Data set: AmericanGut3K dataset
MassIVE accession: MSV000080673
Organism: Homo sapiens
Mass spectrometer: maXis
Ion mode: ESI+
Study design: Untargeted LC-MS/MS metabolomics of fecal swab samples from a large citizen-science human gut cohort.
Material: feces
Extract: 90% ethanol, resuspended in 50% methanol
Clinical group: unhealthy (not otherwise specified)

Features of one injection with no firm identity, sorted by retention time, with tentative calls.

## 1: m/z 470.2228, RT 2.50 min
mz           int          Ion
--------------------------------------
86.097       68           C5H12N+
127.086      7            C6H11N2O+
129.105      8
132.064      100          C5H10NO3+
133.068      10
163.110      8            C11H15O+
169.061      34
198.086      9            C8H12N3O3+
226.082      31
231.114      7
245.148      23           C11H21N2O4+
311.174      36           C19H23N2O2+ loss of CH9N3O6
311.207      8
312.174      11           C11H26N3O7+ loss of C9H6N2O
339.164      85           C15H23N4O5+ loss of C5H9NO3
340.171      21
393.213      7            C19H29N4O5+ loss of CH3NO3
470.219      20           C20H32N5O8+ (precursor)
What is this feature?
Tentative composition C20H32N5O8+. A better scan would help confirm this.
Ranked candidates for C20H31N5O8 [M+H]+: CC(C)CC(NC(=O)CNC(=O)CNC(=O)C1CCC(=O)N1)C(=O)N1CC(O)CC1C(=O)O (in silico), p=0.09 | CCC(C)C(NC(=O)C(CC(N)=O)NC(=O)C1CCC(=O)N1)C(=O)N1CC(O)CC1C(=O)O (in silico), p=0.03 | something else, p=0.88

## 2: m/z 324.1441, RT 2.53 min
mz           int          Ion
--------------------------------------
89.060       67
133.087      66
135.081      9            C9H11O+ loss of C8H7N5O
138.089      58
146.029      9
148.085      23           C8H10N3+ loss of C9H8N2O2
163.088      23
168.064      11
177.064      18           C9H9N2O2+ loss of C8H9N3
177.111      26
181.097      100          C9H13N2O2+ loss of C8H5N3
182.094      13           C13H12N+ loss of C4H6N4O2
185.092      48
189.067      45
213.123      11
322.133      12
322.174      46
324.147      77           C17H18N5O2+ (precursor)
What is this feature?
[M+H]+ of C17H17N5O2; a weak lead is Cn1c(CNc2ccc(C(=N)N)cc2)nc2cc(C(=O)O)ccc21 or something close to it. A better scan would help confirm this.
Ranked candidates for C17H17N5O2 [M+H]+: Cn1c(CNc2ccc(C(=N)N)cc2)nc2cc(C(=O)O)ccc21, p=0.35 | something else, p=0.65

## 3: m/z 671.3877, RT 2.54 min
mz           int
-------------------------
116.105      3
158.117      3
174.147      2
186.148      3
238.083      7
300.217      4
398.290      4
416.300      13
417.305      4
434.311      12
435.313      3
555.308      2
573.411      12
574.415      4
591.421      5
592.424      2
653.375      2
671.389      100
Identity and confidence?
Precursor loses H2O to 653.375, H3PO4 to 573.411. Formula: undetermined. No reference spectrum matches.

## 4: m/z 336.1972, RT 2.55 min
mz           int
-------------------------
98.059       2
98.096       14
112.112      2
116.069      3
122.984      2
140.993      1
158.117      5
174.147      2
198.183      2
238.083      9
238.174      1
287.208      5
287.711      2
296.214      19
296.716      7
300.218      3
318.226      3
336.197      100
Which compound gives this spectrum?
Precursor loses HCl to 300.218. By mass alone: 116.069 C5H10NO2+, 112.112 C7H14N+, 98.096 C6H12N+. Formula: undetermined. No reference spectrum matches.

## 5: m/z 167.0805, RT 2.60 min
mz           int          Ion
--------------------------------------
84.958       5
102.970      3
107.059      31           C6H7N2+ loss of C2H4O2
108.061      2
120.082      1
125.984      4
136.141      2
144.091      1
149.025      1
149.072      12           C8H9N2O+ loss of H2O
150.074      2
153.118      2
167.080      100          C8H11N2O2+ (precursor)
Best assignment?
Tentative composition C8H11N2O2+. A better scan would help confirm this.

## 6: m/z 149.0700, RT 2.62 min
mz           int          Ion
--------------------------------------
107.059      44           C6H7N2+ loss of C2H2O
108.061      11
126.014      11
126.953      10
149.071      100          C8H9N2O+ (precursor)
Identity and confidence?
Tentative composition C8H9N2O+.

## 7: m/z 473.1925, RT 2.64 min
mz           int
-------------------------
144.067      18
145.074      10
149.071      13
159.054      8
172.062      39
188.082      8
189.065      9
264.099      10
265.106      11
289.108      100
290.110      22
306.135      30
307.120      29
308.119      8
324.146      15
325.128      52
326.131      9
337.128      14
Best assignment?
Formula candidates: C24H29N2O8+ 0.18. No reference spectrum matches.

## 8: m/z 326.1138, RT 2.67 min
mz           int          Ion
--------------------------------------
148.053      6            C9H7FN+ loss of C5H10N2O5
151.066      25           C8H8FN2+ loss of C6H9NO5
152.075      9
163.065      6            C9H8FN2+ loss of C5H9NO5
164.072      14           C6H11FNO3+ loss of C8H6N2O2
165.077      6
181.096      10
183.055      9
184.063      6
197.070      20
223.086      18           C11H12FN2O2+ loss of C3H5NO3
238.098      14
280.109      6            C13H15FN3O3+ loss of CH2O2
284.103      100          C12H15FN3O4+ loss of C2H2O
285.106      17
324.139      12
324.187      6
326.114      40           C14H17FN3O5+ (precursor)
What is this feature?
[M+H]+ of C14H16FN3O5; best candidate, uncertain: CC(=O)NCC1CN(c2ccc(NCC(=O)O)c(F)c2)C(=O)O1.
Ranked candidates for C14H16FN3O5 [M+H]+: CC(=O)NCC1CN(c2ccc(NCC(=O)O)c(F)c2)C(=O)O1, p=0.69 | something else, p=0.31
